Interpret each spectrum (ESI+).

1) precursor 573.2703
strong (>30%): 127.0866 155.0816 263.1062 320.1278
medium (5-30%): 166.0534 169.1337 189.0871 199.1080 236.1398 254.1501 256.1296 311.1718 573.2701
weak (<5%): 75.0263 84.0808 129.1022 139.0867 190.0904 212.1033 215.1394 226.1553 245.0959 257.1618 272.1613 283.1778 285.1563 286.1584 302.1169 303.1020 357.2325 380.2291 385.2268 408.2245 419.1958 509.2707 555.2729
Fragments with one fitting formula: 169.1337 C9H17N2O+, 155.0816 C7H11N2O2+, 127.0866 C6H11N2O+. No confident formula. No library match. Eluted at 127 s.

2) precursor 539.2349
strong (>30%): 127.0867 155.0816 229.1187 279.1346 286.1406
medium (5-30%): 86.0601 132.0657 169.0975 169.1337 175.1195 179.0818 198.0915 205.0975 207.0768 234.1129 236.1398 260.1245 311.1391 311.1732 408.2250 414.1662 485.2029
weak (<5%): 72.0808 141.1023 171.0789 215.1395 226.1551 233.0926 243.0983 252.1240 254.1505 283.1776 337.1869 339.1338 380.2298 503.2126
Losses from the precursor: 3 H2O to 485.2029. Fragments with one fitting formula: 169.1337 C9H17N2O+, 169.0975 C8H13N2O2+, 155.0816 C7H11N2O2+, 132.0657 C5H10NO3+, 127.0867 C6H11N2O+, 86.0601 C4H8NO+. Formula candidates: C24H35N4O10+ (100% of fragment height). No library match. Eluted at 128 s.

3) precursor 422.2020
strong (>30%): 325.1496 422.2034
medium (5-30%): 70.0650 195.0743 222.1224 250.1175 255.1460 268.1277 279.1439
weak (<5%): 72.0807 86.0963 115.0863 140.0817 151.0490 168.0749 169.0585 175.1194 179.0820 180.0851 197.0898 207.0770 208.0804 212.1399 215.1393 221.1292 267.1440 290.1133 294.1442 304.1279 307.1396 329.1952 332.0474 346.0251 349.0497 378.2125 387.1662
Ion C17H29N5NaO6+, likely [M+Na]+ of C17H29N5O6; structure open. Likely class: Polypeptides. This ion alone may not settle the call. Eluted at 128 s.
Annotated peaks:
- 70.0650 = C4H8N+
- 86.0963 = C5H12N+
- 169.0585 = C5H10N2NaO3+
- 175.1194 = C6H15N4O2+
- 195.0743 = C7H12N2NaO3+
- 197.0898 = C7H14N2NaO3+
- 268.1277 = C10H19N3NaO4+
- 294.1442 = C14H20N3O4+
- 307.1396 = C14H19N4O4+
- 422.2034 = C17H29N5NaO6+ (precursor)

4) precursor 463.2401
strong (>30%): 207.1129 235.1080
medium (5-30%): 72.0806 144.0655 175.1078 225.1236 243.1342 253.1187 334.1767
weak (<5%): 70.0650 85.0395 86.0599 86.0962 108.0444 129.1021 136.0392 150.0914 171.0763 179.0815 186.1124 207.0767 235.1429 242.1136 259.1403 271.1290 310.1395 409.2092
Formula candidates: C19H35N4O9+ (98% of fragment height). The first would be C19H34N4O9 as [M+H]+. Assuming C19H35N4O9+: fragment formulas: 409.2092 C19H29N4O6+, 334.1767 C17H24N3O4+, 253.1187 C12H17N2O4+, 243.1342 C11H19N2O4+, 235.1080 C12H15N2O3+, 225.1236 C11H17N2O3+, 207.1129 C11H15N2O2+, 175.1078 C7H15N2O3+, 144.0655 C6H10NO3+, 72.0806 C4H10N+. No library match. Eluted at 128 s.

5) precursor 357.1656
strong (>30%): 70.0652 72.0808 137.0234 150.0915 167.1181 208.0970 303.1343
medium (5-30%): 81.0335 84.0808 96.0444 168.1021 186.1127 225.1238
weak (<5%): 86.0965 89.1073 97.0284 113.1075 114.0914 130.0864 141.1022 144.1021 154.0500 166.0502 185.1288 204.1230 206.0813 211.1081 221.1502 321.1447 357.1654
Losses from the precursor: 3 H2O to 303.1343. Formula candidates: C16H25N2O7+ (100% of fragment height). The first would be C16H24N2O7 as [M+H]+. Assuming C16H25N2O7+: peaks explained: 303.1343 C16H19N2O4+, 225.1238 C11H17N2O3+, 208.0970 C11H14NO3+, 186.1127 C9H16NO3+, 168.1021 C9H14NO2+, 167.1181 C9H15N2O+, 150.0915 C9H12NO+, 137.0234 C7H5O3+, 96.0444 C5H6NO+, 84.0808 C5H10N+, 81.0335 C5H5O+, 72.0808 C4H10N+, 70.0652 C4H8N+. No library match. Eluted at 129 s.

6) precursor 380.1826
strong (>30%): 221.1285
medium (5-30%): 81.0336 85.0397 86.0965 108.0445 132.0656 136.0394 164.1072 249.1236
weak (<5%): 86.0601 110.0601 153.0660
Fragments with one fitting formula: 164.1072 C10H14NO+, 132.0656 C5H10NO3+, 108.0445 C6H6NO+, 86.0965 C5H12N+, 85.0397 C3H5N2O+, 81.0336 C5H5O+. Formula candidates: C18H26N3O6+ (100% of fragment height). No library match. Eluted at 129 s.

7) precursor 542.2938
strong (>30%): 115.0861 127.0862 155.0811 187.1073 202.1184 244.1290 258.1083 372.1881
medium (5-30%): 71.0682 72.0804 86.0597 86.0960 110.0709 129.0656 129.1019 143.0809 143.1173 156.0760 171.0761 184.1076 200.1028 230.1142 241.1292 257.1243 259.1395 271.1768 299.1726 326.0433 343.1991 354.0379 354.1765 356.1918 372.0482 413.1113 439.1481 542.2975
Fragments with one fitting formula: 171.0761 C7H11N2O3+, 129.0656 C5H9N2O2+, 115.0861 C5H11N2O+, 110.0709 C5H8N3+, 86.0960 C5H12N+, 86.0597 C4H8NO+, 72.0804 C4H10N+. No confident formula. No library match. Eluted at 129 s.

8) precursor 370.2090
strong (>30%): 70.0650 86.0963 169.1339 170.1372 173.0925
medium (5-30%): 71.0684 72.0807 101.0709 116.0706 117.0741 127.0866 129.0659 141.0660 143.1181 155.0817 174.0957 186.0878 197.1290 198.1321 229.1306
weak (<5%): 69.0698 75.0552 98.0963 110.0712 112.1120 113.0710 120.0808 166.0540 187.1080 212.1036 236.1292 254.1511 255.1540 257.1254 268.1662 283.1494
Fragments with one fitting formula: 173.0925 C7H13N2O3+, 169.1339 C9H17N2O+, 155.0817 C7H11N2O2+, 143.1181 C7H15N2O+, 141.0660 C6H9N2O2+, 129.0659 C5H9N2O2+, 127.0866 C6H11N2O+, 116.0706 C5H10NO2+, 101.0709 C4H9N2O+, 86.0963 C5H12N+, 72.0807 C4H10N+, 70.0650 C4H8N+. Possible markers: 86.0963 (leucine or isoleucine immonium), 70.0650 (proline immonium). No confident formula. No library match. Eluted at 130 s.

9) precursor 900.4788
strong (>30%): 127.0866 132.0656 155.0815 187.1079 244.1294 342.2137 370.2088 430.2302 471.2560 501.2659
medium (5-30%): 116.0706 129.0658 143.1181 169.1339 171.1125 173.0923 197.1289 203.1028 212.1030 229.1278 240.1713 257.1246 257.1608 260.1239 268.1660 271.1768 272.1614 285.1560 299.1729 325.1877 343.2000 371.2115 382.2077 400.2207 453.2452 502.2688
Fragments with one fitting formula: 173.0923 C7H13N2O3+, 169.1339 C9H17N2O+, 155.0815 C7H11N2O2+, 143.1181 C7H15N2O+, 132.0656 C5H10NO3+, 129.0658 C5H9N2O2+, 127.0866 C6H11N2O+, 116.0706 C5H10NO2+. No confident formula. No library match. Eluted at 130 s.

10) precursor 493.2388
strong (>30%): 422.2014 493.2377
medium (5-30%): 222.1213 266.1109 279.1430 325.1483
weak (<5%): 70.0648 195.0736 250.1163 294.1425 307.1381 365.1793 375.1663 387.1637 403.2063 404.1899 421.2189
Tentative composition C20H34N6NaO7+. Eluted at 130 s.
Annotated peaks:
- 222.1213 = C9H17N3NaO2+
- 266.1109 = C10H17N3NaO4+
- 307.1381 = C12H20N4NaO4+
- 325.1483 = C12H22N4NaO5+
- 422.2014 = C17H29N5NaO6+ (C3H5NO lost)
- 493.2377 = C20H34N6NaO7+ (precursor)

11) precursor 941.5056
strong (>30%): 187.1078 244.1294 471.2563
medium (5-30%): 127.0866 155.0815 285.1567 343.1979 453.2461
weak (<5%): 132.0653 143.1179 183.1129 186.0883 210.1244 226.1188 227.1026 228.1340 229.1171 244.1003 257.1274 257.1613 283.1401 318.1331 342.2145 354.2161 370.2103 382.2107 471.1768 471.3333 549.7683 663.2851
Tentative composition C40H69N12O14+. This ion alone may not settle the call. Eluted at 130 s.
Annotated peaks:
- 127.0866 = C6H11N2O+
- 155.0815 = C7H11N2O2+
- 187.1078 = C8H15N2O3+
- 244.1294 = C10H18N3O4+

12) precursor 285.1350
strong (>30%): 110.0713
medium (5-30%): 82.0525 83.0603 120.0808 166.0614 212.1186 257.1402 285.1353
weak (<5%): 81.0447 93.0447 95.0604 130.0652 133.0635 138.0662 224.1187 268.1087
Likely CYCLO(-HIS-PHE), O=C1NC(Cc2cnc[nH]2)C(=O)NC1Cc1ccccc1 or a close isomer (C15H16N4O2, [M+H]+). Eluted at 130 s.
Possible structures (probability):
- CYCLO(-HIS-PHE), O=C1NC(Cc2cnc[nH]2)C(=O)NC1Cc1ccccc1 as [M+H]+: 71%
- Phe-his, NC(Cc1ccccc1)C(=O)NC(Cc1cnc[nH]1)C(=O)O as [M+H-H2O]+: 9%
- not listed: 20%
Annotated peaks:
- 83.0603 = C4H7N2+
- 110.0713 = C5H8N3+
- 120.0808 = C8H10N+
- 166.0614 = C7H8N3O2+
- 212.1186 = C13H14N3+ (C2H3NO2 lost)
- 257.1402 = C14H17N4O+ (CO lost)
- 285.1353 = C15H17N4O2+ (precursor)

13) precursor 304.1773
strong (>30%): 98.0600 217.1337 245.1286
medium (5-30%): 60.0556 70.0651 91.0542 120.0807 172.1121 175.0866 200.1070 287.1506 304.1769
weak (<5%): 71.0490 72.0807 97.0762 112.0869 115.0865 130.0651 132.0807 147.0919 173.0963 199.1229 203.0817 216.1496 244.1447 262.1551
Likely N=C(N)NCCCC1NC(=O)C(Cc2ccccc2)NC1=O or a close isomer (C15H21N5O2, [M+H]+). Likely class: Carboxylic acids and derivatives. Eluted at 131 s.
Possible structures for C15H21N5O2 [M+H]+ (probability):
- N=C(N)NCCCC1NC(=O)C(Cc2ccccc2)NC1=O: 74%
- not listed: 26%
Annotated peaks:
- 70.0651 = C4H8N+
- 91.0542 = C7H7+
- 98.0600 = C5H8NO+
- 112.0869 = C5H10N3+
- 120.0807 = C8H10N+
- 130.0651 = C9H8N+
- 172.1121 = C12H14N+
- 175.0866 = C10H11N2O+
- 200.1070 = C13H14NO+
- 217.1337 = C13H17N2O+ (C2H5N3O lost)
- 244.1447 = C14H18N3O+ (CH4N2O lost)
- 245.1286 = C14H17N2O2+ (CH5N3 lost)
- 287.1506 = C15H19N4O2+ (NH3 lost)
- 304.1769 = C15H22N5O2+ (precursor)

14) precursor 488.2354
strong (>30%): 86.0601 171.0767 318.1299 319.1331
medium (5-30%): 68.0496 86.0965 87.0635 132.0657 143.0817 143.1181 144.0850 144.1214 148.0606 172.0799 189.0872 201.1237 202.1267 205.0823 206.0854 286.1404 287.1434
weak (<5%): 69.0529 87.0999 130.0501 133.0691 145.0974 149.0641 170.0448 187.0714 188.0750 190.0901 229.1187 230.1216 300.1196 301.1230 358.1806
Ion C20H34N5O9+, likely [M+H]+ of C20H33N5O9; structure open. Eluted at 131 s.
Possible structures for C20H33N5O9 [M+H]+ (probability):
- CC(C)CC(NC(=O)CN)C(=O)N1CC(O)CC1C(=O)NCC(=O)NC(CCC(=O)O)C(=O)O: 25%
- CCC(C)C(NC(=O)CN)C(=O)N1CC(O)CC1C(=O)NCC(=O)NC(CCC(=O)O)C(=O)O (in silico): 3%
- not listed: 72%
Annotated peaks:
- 68.0496 = C4H6N+
- 86.0601 = C4H8NO+
- 86.0965 = C5H12N+
- 132.0657 = C5H10NO3+
- 143.0817 = C6H11N2O2+
- 143.1181 = C7H15N2O+
- 148.0606 = C5H10NO4+
- 171.0767 = C7H11N2O3+
- 189.0872 = C7H13N2O4+
- 201.1237 = C9H17N2O3+
- 205.0823 = C7H13N2O5+
- 229.1187 = C10H17N2O4+
- 286.1404 = C12H20N3O5+
- 318.1299 = C12H20N3O7+

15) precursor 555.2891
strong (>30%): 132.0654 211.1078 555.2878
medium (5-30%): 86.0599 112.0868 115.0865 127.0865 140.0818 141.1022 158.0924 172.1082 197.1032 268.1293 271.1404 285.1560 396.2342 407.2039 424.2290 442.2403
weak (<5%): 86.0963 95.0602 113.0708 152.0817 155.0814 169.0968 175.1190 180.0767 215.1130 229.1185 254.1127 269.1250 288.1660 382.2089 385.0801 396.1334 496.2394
Fragments with one fitting formula: 172.1082 C7H14N3O2+, 158.0924 C6H12N3O2+, 155.0814 C7H11N2O2+, 141.1022 C7H13N2O+, 140.0818 C6H10N3O+, 132.0654 C5H10NO3+, 127.0865 C6H11N2O+, 115.0865 C5H11N2O+, 112.0868 C5H10N3+, 86.0963 C5H12N+, 86.0599 C4H8NO+. Formula candidates: C22H43N4O12+ (100% of fragment height). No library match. Eluted at 131 s.

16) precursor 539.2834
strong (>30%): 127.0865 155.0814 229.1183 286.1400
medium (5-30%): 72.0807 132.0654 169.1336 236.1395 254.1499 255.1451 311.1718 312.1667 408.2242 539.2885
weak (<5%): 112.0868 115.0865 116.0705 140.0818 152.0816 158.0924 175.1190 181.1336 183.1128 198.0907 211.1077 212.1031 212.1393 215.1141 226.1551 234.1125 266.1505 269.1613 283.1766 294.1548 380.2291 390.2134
Tentative composition C24H39N6O8+. Eluted at 131 s.
Annotated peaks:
- 72.0807 = C4H10N+
- 127.0865 = C6H11N2O+
- 132.0654 = C5H10NO3+
- 155.0814 = C7H11N2O2+
- 169.1336 = C9H17N2O+
- 229.1183 = C10H17N2O4+
- 236.1395 = C12H18N3O2+
- 254.1499 = C12H20N3O3+
- 255.1451 = C11H19N4O3+
- 286.1400 = C12H20N3O5+
- 311.1718 = C14H23N4O4+
- 408.2242 = C19H30N5O5+
- 539.2885 = C24H39N6O8+ (precursor)

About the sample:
Source: Burkholderia
Acquired on: Orbitrap ID-X
Study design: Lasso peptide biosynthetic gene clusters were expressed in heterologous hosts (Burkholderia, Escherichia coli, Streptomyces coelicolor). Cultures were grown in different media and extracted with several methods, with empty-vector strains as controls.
Medium: 2S4G
Method: Orbitrap ID-X LC-MS/MS
Extract: butanol
Dataset: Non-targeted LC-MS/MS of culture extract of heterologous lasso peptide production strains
